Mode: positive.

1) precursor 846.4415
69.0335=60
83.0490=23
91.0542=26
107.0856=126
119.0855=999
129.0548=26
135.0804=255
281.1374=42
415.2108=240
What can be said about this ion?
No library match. Formula: undetermined. Fragments with one fitting formula: 135.0804 C9H11O+, 119.0855 C9H11+, 107.0856 C8H11+, 69.0335 C4H5O+. tR 6.6 min.

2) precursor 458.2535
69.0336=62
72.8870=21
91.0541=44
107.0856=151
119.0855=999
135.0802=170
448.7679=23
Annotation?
Ion formula probably C26H36NO6+. This ion alone may not settle the call. (p = 0.52). tR 6.6 min.
Peaks: m/z 69.0336 C4H5O+; m/z 91.0541 C7H7+; m/z 107.0856 C8H11+; m/z 119.0855 C9H11+; m/z 135.0802 C9H11O+

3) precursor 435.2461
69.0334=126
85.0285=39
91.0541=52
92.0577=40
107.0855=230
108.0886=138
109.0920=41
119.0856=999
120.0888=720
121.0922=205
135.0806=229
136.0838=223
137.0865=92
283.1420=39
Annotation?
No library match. Ranked ion formulas (unconfirmed): C19H39N4O3S2+ (75% of fragment height). Fragments with one fitting formula: 135.0806 C9H11O+, 119.0856 C9H11+, 107.0855 C8H11+, 91.0541 C7H7+, 69.0334 C4H5O+. tR 6.6 min.

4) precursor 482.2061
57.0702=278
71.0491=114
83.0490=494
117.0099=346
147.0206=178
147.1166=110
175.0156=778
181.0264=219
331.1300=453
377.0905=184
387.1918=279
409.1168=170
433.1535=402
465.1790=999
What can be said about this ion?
Ion formula probably C20H38NO8P2+. (p = 0.72). tR 6.7 min.
Peaks: m/z 57.0702 C4H9+; m/z 71.0491 C4H7O+; m/z 83.0490 C5H7O+; m/z 147.0206 C5H8O3P+; m/z 147.1166 C11H15+; m/z 175.0156 C6H8O4P+; m/z 181.0264 C5H10O5P+; m/z 409.1168 C16H27O8P2+; m/z 433.1535 C19H31O7P2+; m/z 465.1790 C20H35O8P2+

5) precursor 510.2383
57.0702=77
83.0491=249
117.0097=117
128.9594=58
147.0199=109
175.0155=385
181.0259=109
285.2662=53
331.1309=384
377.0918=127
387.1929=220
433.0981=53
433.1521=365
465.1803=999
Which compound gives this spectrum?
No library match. Formula: undetermined. Precursor loses C2H7N to 465.1803. Fragments with one fitting formula: 83.0491 C5H7O+, 57.0702 C4H9+. tR 6.7 min.

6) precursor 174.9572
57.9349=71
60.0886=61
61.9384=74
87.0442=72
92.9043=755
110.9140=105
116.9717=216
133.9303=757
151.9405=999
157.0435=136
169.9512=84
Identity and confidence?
Likely inorganic or metal-containing ion. (p = 0.80). tR 6.7 min.

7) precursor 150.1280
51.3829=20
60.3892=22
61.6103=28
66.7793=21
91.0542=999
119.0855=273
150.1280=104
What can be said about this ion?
The ion is C10H16N+. (p = 1.00). tR 6.8 min.
Peaks: m/z 91.0542 C7H7+; m/z 119.0855 C9H11+; m/z 150.1280 precursor

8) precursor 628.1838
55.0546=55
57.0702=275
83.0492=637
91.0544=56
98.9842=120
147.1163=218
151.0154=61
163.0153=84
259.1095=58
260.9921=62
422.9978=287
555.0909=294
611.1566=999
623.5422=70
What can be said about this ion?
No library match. Formula: undetermined. Precursor loses NH3 to 611.1566. Fragments with one fitting formula: 147.1163 C11H15+, 91.0544 C7H7+, 83.0492 C5H7O+, 57.0702 C4H9+, 55.0546 C4H7+. tR 6.8 min.

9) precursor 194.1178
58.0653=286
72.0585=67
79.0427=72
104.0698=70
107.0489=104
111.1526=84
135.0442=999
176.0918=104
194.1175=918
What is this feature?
[M]+ of C11H16NO2; best candidate, uncertain: (4-carboxyphenyl)methyl-trimethylazanium, C[N+](C)(C)Cc1ccc(C(=O)O)cc1. (p = 0.56). tR 6.8 min.
Chance of each structure for C11H16NO2 [M]+: (4-carboxyphenyl)methyl-trimethylazanium, C[N+](C)(C)Cc1ccc(C(=O)O)cc1 56%; (3-carboxyphenyl)methyl-trimethylazanium, C[N+](C)(C)Cc1cccc(C(=O)O)c1 6%; something else 38%
Peaks: m/z 58.0653 C3H8N+; m/z 104.0698 C4H10NO2+; m/z 107.0489 C7H7O+; m/z 135.0442 C8H7O2+; m/z 194.1175 precursor

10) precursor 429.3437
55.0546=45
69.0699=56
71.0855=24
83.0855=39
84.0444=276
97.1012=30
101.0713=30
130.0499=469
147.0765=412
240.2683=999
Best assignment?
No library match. Formula: undetermined. Fragments with one fitting formula: 147.0765 C5H11N2O3+, 130.0499 C5H8NO3+, 84.0444 C4H6NO+, 69.0699 C5H9+. Often a marker: 84.0444 (glutamate or glutamine fragment); isomers are possible. tR 6.9 min.

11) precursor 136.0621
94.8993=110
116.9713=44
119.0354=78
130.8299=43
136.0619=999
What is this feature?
Ion formula probably C5H6N5+. tR 6.9 min.

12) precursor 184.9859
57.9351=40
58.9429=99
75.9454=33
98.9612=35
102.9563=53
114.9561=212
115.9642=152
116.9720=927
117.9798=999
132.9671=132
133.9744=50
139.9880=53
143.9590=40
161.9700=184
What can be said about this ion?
Likely inorganic or metal-containing ion. (p = 0.80). tR 6.9 min.

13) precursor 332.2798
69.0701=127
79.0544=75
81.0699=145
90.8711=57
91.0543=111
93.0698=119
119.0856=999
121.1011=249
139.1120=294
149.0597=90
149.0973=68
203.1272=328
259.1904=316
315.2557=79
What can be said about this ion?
[M+NH4]+ of C18H34O4; best candidate, uncertain: Dibutyl sebacate, CCCCOC(=O)CCCCCCCCC(=O)OCCCC. Class: Fatty Acyls. (p = 0.70). tR 7.0 min.
Chance of each structure for C18H34O4 [M+NH4]+: Dibutyl sebacate, CCCCOC(=O)CCCCCCCCC(=O)OCCCC 70%; 10-octoxy-10-oxodecanoic acid, CCCCCCCCOC(=O)CCCCCCCCC(=O)O 5%; ditert-butyl decanedioate, CC(C)(C)OC(=O)CCCCCCCCC(=O)OC(C)(C)C 3%; something else 22%
Peaks: m/z 69.0701 C5H9+; m/z 79.0544 C6H7+; m/z 81.0699 C6H9+; m/z 91.0543 C7H7+; m/z 93.0698 C7H9+; m/z 119.0856 C9H11+; m/z 121.1011 C9H13+; m/z 139.1120 C9H15O+; m/z 203.1272 C10H19O4+; m/z 259.1904 C14H27O4+

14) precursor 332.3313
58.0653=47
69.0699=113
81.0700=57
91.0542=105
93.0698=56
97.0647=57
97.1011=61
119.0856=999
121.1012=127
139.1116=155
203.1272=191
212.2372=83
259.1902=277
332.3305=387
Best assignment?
Likely dodecyl-[(4-ethylphenyl)methyl]-dimethylazanium, CCCCCCCCCCCC[N+](C)(C)Cc1ccc(CC)cc1 or a close isomer (C23H42N, [M]+). (p = 0.76). tR 7.0 min.
Chance of each structure for C23H42N [M]+: dodecyl-[(4-ethylphenyl)methyl]-dimethylazanium, CCCCCCCCCCCC[N+](C)(C)Cc1ccc(CC)cc1 76%; something else 24%
Peaks: m/z 58.0653 C3H8N+; m/z 69.0699 C5H9+; m/z 81.0700 C6H9+; m/z 91.0542 C7H7+; m/z 93.0698 C7H9+; m/z 97.1011 C7H13+; m/z 119.0856 C9H11+; m/z 121.1012 C9H13+; m/z 212.2372 C14H30N+; m/z 332.3305 precursor

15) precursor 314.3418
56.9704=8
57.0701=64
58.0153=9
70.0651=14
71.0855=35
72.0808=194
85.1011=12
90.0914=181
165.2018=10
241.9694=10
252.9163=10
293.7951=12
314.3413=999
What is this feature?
Likely hexadecyl-(2-hydroxyethyl)-dimethylazanium, CCCCCCCCCCCCCCCC[N+](C)(C)CCO or a close isomer (C20H44NO, [M]+). Class: Organonitrogen compounds. (p = 0.73). tR 7.1 min.
Chance of each structure for C20H44NO [M]+: hexadecyl-(2-hydroxyethyl)-dimethylazanium, CCCCCCCCCCCCCCCC[N+](C)(C)CCO 73%; something else 27%
Peaks: m/z 57.0701 C4H9+; m/z 70.0651 C4H8N+; m/z 71.0855 C5H11+; m/z 72.0808 C4H10N+; m/z 85.1011 C6H13+; m/z 90.0914 C4H12NO+; m/z 314.3413 precursor

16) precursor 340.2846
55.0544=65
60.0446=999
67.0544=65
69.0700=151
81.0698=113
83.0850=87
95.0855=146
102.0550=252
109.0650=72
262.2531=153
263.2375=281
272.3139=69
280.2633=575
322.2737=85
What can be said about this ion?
A weak lead: Cer 20:2;O2, C20H37NO3, [M+H]+. (p = 0.61). tR 7.1 min.
Peaks: m/z 55.0544 C4H7+; m/z 60.0446 C2H6NO+; m/z 67.0544 C5H7+; m/z 69.0700 C5H9+; m/z 81.0698 C6H9+; m/z 83.0850 C6H11+; m/z 95.0855 C7H11+; m/z 102.0550 C4H8NO2+; m/z 109.0650 C7H9O+; m/z 262.2531 C18H32N+; m/z 263.2375 C18H31O+; m/z 280.2633 C18H34NO+; m/z 322.2737 C20H36NO2+

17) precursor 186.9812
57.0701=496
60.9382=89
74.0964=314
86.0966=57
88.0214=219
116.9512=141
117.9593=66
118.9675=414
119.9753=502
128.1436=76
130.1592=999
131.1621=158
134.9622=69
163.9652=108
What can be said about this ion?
Likely inorganic or metal-containing ion. This scan alone may not settle the call. (p = 0.78). tR 7.1 min.

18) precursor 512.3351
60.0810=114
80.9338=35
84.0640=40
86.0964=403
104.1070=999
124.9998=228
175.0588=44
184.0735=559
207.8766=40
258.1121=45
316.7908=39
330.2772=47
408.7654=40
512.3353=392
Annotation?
A weak lead: LPC 16:0;O, C24H50NO8P, [M+H]+. (p = 0.97). tR 7.1 min.
Peaks: m/z 60.0810 C3H10N+; m/z 86.0964 C5H12N+; m/z 104.1070 C5H14NO+; m/z 124.9998 C2H6O4P+; m/z 184.0735 C5H15NO4P+; m/z 512.3353 precursor

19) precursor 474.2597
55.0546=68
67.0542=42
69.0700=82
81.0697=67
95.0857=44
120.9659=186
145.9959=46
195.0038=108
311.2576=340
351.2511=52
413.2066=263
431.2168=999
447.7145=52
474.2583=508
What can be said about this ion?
A weak lead: LPE 16:1, C21H42NO7P, [M+Na]+. (p = 0.51). tR 7.1 min.
Peaks: m/z 55.0546 C4H7+; m/z 67.0542 C5H7+; m/z 69.0700 C5H9+; m/z 81.0697 C6H9+; m/z 95.0857 C7H11+; m/z 195.0038 C3H9NaO6P+; m/z 311.2576 C19H35O3+; m/z 351.2511 C19H36NaO4+; m/z 413.2066 C19H35NaO6P+; m/z 431.2168 C19H37NaO7P+; m/z 474.2583 precursor

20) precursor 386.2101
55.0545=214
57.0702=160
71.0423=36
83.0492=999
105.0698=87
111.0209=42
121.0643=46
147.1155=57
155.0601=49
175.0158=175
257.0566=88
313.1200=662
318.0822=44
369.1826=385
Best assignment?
Ion formula probably C19H33NO5P+. (p = 0.64). tR 7.1 min.
Peaks: m/z 55.0545 C4H7+; m/z 57.0702 C4H9+; m/z 83.0492 C5H7O+; m/z 105.0698 C8H9+; m/z 111.0209 C2H8O3P+; m/z 121.0643 C8H9O+; m/z 175.0158 C6H8O4P+; m/z 257.0566 C11H14O5P+; m/z 313.1200 C15H22O5P+; m/z 369.1826 C19H30O5P+

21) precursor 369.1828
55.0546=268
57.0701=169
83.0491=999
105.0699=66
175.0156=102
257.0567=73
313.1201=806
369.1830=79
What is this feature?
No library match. Ranked ion formulas (unconfirmed): C19H30O5P+ (100% of fragment height); C24H26NaO2+ (100% of fragment height). If right, neutral C19H29O5P, [M+H]+. If C19H30O5P+: assigned ions: 313.1201 C15H22O5P+, 257.0567 C11H14O5P+, 175.0156 C6H8O4P+, 105.0699 C8H9+, 83.0491 C5H7O+, 57.0701 C4H9+, 55.0546 C4H7+. Precursor loses C4H8 to 313.1201. tR 7.1 min.

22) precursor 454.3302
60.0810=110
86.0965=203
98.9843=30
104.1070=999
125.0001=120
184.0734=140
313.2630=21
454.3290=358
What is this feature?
Probably LPC O-14:0, C22H48NO6P, as [M+H]+. (p = 0.81). tR 7.1 min.
Peaks: m/z 60.0810 C3H10N+; m/z 86.0965 C5H12N+; m/z 104.1070 C5H14NO+; m/z 125.0001 C2H6O4P+; m/z 184.0734 C5H15NO4P+; m/z 454.3290 precursor

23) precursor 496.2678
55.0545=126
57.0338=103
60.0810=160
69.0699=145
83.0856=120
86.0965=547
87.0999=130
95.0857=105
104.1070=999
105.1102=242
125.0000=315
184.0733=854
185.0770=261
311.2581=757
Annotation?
A weak lead: LPS 16:1, C22H42NO9P, [M+H]+. (p = 0.52). tR 7.2 min.
Peaks: m/z 55.0545 C4H7+; m/z 57.0338 C3H5O+; m/z 60.0810 C3H10N+; m/z 69.0699 C5H9+; m/z 83.0856 C6H11+; m/z 86.0965 C5H12N+; m/z 95.0857 C7H11+; m/z 104.1070 C5H14NO+; m/z 125.0000 C2H6O4P+; m/z 184.0733 C5H15NO4P+; m/z 311.2581 C19H35O3+

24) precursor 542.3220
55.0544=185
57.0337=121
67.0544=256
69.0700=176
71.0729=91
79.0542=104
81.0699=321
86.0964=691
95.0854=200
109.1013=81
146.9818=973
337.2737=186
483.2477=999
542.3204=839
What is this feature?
Probably LPC 18:2, C26H50NO7P, as [M+Na]+. (p = 0.84). tR 7.2 min.
Peaks: m/z 55.0544 C4H7+; m/z 57.0337 C3H5O+; m/z 67.0544 C5H7+; m/z 69.0700 C5H9+; m/z 79.0542 C6H7+; m/z 81.0699 C6H9+; m/z 86.0964 C5H12N+; m/z 95.0854 C7H11+; m/z 109.1013 C8H13+; m/z 146.9818 C2H5NaO4P+; m/z 337.2737 C21H37O3+; m/z 483.2477 C23H41NaO7P+; m/z 542.3204 precursor

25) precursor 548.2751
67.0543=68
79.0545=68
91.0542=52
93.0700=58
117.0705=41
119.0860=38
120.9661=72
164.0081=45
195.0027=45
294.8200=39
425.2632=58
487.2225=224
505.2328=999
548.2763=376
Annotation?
Probably LPE 22:6, C27H44NO7P, as [M+Na]+. (p = 0.76). tR 7.2 min.
Peaks: m/z 67.0543 C5H7+; m/z 79.0545 C6H7+; m/z 91.0542 C7H7+; m/z 93.0700 C7H9+; m/z 117.0705 C9H9+; m/z 164.0081 C2H8NNaO4P+; m/z 195.0027 C3H9NaO6P+; m/z 487.2225 C25H37NaO6P+; m/z 505.2328 C25H39NaO7P+; m/z 548.2763 precursor

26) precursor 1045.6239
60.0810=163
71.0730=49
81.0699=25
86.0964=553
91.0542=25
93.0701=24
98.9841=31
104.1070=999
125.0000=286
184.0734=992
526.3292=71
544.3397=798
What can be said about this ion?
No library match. Formula: undetermined. Fragments with one fitting formula: 104.1070 C5H14NO+, 86.0964 C5H12N+, 60.0810 C3H10N+. Often a marker: 104.1070 (choline); isomers are possible. tR 7.3 min.

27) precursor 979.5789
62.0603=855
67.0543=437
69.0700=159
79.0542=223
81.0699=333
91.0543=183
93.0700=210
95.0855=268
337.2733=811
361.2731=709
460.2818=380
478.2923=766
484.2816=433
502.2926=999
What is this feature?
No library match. Formula: undetermined. Fragments with one fitting formula: 95.0855 C7H11+, 93.0700 C7H9+, 91.0543 C7H7+, 81.0699 C6H9+, 79.0542 C6H7+, 69.0700 C5H9+, 67.0543 C5H7+, 62.0603 C2H8NO+. Often a marker: 91.0543 (benzyl or tropylium); isomers are possible. tR 7.3 min.

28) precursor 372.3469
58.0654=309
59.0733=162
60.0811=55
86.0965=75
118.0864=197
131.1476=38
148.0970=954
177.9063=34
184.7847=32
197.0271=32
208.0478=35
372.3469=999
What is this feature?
Ion formula probably C22H46NO3+. (p = 0.86). tR 7.3 min.
Chance of each structure: 3-(dimethylamino)propyl hexadecan-4-yl carbonate, CCCCCCCCCCCCC(CCC)OC(=O)OCCCN(C)C as [M+H]+ 9%; CCCCCCCCCCCCCCCC[N+](C)(C)C(CO)C(=O)OC as [M]+ 4%; something else 87%
Peaks: m/z 58.0654 C3H8N+; m/z 60.0811 C3H10N+; m/z 86.0965 C5H12N+; m/z 118.0864 C5H12NO2+; m/z 148.0970 C6H14NO3+; m/z 372.3469 precursor

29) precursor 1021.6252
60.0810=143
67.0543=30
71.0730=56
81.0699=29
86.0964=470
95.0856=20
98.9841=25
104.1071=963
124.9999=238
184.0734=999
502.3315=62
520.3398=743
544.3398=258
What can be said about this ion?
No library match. Formula: undetermined. Fragments with one fitting formula: 104.1071 C5H14NO+, 86.0964 C5H12N+, 60.0810 C3H10N+. Often a marker: 104.1071 (choline); isomers are possible. tR 7.3 min.

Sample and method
Sample origin: Homo sapiens
Acquired on: Q Exactive
Clinical group: cystic fibrosis
Treatment: after Trikafta
Title: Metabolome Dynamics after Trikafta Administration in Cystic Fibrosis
